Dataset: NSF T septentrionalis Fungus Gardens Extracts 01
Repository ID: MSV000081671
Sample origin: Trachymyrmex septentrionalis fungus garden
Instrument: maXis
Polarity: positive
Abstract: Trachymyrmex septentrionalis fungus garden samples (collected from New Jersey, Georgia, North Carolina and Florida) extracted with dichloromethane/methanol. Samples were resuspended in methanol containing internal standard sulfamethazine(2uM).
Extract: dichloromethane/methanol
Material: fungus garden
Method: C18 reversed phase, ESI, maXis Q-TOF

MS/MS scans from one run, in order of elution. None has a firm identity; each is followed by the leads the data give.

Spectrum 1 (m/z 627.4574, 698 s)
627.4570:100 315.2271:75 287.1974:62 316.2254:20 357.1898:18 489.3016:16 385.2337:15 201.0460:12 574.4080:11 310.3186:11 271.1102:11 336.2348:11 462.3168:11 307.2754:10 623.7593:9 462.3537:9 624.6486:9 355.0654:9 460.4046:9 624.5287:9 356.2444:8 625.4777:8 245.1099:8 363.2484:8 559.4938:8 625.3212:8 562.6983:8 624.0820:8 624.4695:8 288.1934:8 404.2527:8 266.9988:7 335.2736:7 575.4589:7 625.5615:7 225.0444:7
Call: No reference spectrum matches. Candidate ion formulas, none certain: C34H63N2O8+ (62% of fragment height).

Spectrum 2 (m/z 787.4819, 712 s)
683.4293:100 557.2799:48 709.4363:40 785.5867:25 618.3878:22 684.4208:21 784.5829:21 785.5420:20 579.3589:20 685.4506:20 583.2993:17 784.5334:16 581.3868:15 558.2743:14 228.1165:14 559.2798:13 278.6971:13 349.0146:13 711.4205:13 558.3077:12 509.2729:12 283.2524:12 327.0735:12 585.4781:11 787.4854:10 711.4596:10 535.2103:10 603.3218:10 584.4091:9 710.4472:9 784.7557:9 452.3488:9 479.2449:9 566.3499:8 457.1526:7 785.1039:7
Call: Best ion formula, uncertain: C41H71O14+. Another ion of the same compound would help confirm this.

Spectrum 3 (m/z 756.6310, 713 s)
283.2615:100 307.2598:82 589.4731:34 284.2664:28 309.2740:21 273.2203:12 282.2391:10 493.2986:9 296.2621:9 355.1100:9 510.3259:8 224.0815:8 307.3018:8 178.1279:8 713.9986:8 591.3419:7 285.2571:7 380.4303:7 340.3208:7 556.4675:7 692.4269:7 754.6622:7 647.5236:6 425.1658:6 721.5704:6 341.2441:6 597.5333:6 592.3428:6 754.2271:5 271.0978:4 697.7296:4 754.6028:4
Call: Best ion formula, uncertain: C44H86NO8+. A better scan would help confirm this.

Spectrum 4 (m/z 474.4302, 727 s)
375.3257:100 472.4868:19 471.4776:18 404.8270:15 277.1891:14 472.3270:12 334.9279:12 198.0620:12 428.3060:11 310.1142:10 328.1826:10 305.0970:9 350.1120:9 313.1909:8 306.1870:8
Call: Best ion formula, uncertain: C31H56NO2+. Much of the strong signal is not assigned to this ion.
